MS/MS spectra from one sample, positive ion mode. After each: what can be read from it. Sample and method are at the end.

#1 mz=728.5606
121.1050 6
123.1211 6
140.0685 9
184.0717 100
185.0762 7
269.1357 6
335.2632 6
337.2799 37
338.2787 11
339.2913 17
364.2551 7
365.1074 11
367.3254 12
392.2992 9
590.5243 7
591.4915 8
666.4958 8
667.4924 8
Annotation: The ion is C41H79NO7P+. A better scan would help confirm this. Retention time: 8.9 min.

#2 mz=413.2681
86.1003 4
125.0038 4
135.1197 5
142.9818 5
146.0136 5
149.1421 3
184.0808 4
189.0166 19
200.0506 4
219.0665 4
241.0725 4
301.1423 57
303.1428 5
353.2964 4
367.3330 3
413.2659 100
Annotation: [M+Na]+ of C24H38O4; a weak lead is Diisooctyl phthalate, CC(C)CCCCCOC(=O)c1ccccc1C(=O)OCCCCCC(C)C or something close to it. A better scan would help confirm this. Estimated probability 0.58. Retention time: 9.2 min.
Chance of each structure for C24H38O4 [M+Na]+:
- Dioctyl Phthalate, CCCCCCCCOC(=O)c1ccccc1C(=O)OCCCCCCCC 30%
- Diisooctyl phthalate, CC(C)CCCCCOC(=O)c1ccccc1C(=O)OCCCCCC(C)C 9%
- not listed 61%

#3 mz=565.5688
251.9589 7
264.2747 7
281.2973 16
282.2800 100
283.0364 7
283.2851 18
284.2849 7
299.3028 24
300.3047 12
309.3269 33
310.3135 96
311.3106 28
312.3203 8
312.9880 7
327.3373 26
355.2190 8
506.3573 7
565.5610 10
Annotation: The ion is C36H73N2O2+. A better scan would help confirm this. Retention time: 9.1 min.

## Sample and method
Source: Homo sapiens
Instrument: maXis
Study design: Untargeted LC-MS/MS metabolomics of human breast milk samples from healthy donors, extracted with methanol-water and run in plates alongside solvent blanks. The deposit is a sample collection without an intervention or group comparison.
Run details: method: positive ESI, C18 RP-UPLC, maXis Impact, 10 uL injection; clinical group: healthy; material: breast milk; extract: methanol-water (4:1)
Keywords: breast milk, GNPS, SEED CMI
